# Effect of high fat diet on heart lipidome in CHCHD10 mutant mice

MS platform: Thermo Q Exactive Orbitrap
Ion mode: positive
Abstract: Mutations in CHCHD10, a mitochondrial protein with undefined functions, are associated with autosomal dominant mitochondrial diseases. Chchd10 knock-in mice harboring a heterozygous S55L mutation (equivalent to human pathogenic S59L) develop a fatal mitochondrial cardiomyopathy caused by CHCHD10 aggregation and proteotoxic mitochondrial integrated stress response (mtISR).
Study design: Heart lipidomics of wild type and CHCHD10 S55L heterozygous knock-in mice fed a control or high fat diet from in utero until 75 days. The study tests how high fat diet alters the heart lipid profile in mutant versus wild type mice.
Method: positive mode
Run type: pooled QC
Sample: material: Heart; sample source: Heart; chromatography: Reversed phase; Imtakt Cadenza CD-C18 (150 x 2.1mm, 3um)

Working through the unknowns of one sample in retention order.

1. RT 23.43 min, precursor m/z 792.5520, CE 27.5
95.0854 100 C7H11+
81.0699 90 C6H9+
109.1010 62 C8H13+
651.5334 60 C43H71O4+ (loss of C2H8NO4P)
184.0730 57
83.0855 52 C6H11+
67.0543 52 C5H7+
492.4125 49
57.0702 47 C4H9+
97.1011 47 C7H13+
71.0856 47 C5H11+
121.1010 44 C9H13+
69.0700 42 C5H9+
135.1166 40 C10H15+
Best ion formula, uncertain: C45H79NO8P+. Estimated probability 0.57. The spectrum may be mixed.

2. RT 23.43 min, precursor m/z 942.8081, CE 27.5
95.0854 100 C7H11+
81.0698 89 C6H9+
67.0544 64 C5H7+
93.0698 63 C7H9+
91.0541 57 C7H7+
109.1010 54 C8H13+
119.0853 53 C9H11+
131.0853 51 C10H11+
105.0697 50 C8H9+
121.1010 50 C9H13+
79.0542 48 C6H7+
133.1010 45 C10H13+
83.0854 42 C6H11+
107.0854 41 C8H11+
Best ion formula, uncertain: C57H109NNaO7+. Another ion of the same compound would help confirm this. Estimated probability 0.84. The spectrum may be mixed.

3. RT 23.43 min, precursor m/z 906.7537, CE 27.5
109.1011 100 C8H13+
95.0853 61 C7H11+
102.1276 54
81.0698 46 C6H9+
123.1167 33 C9H15+
88.1120 32
83.0855 31 C6H11+
121.1008 30 C9H13+
69.0699 29 C5H9+
97.1011 24 C7H13+
135.1163 23 C10H15+
67.0544 23 C5H7+
57.0702 20 C4H9+
60.0810 19
Best ion formula, uncertain: C58H100NO6+. Estimated probability 0.78.

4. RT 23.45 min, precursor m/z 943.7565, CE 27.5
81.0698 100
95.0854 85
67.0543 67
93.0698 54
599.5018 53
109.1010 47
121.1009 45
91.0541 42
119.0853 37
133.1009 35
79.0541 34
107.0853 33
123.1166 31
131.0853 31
Best ion formula, uncertain: C61H100NO6+.

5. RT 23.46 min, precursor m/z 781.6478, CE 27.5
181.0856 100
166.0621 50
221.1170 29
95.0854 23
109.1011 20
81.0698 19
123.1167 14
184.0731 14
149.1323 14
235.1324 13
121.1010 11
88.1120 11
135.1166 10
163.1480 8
Low-mass fragments fit 163.1480 C12H19+, 149.1323 C11H17+, 135.1166 C10H15+, 123.1167 C9H15+, 121.1010 C9H13+, 109.1011 C8H13+, 95.0854 C7H11+, 88.1120 C5H14N+, 81.0698 C6H9+.

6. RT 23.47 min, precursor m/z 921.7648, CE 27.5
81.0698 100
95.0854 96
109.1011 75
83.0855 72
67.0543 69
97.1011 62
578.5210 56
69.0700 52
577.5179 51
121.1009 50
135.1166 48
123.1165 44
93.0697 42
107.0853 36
Low-mass fragments fit 135.1166 C10H15+, 123.1165 C9H15+, 121.1009 C9H13+, 109.1011 C8H13+, 107.0853 C8H11+, 97.1011 C7H13+, 95.0854 C7H11+, 93.0697 C7H9+, 83.0855 C6H11+, 81.0698 C6H9+, 69.0700 C5H9+, 67.0543 C5H7+. The spectrum may be mixed.

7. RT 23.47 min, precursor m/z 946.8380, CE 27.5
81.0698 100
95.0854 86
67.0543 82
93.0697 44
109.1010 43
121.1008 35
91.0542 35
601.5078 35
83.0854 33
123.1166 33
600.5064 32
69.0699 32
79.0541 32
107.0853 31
Low-mass fragments fit 123.1166 C9H15+, 121.1008 C9H13+, 109.1010 C8H13+, 107.0853 C8H11+, 95.0854 C7H11+, 93.0697 C7H9+, 91.0542 C7H7+, 83.0854 C6H11+, 81.0698 C6H9+, 79.0541 C6H7+, 69.0699 C5H9+, 67.0543 C5H7+. Often a marker: 91.0542 (benzyl or tropylium); isomers are possible. The spectrum may be mixed.

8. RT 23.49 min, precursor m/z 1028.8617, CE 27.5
102.1276 100 C6H16N+
184.0731 5
60.0810 3
74.0963 1
Best ion formula, uncertain: C67H114NO6+. Estimated probability 0.76.
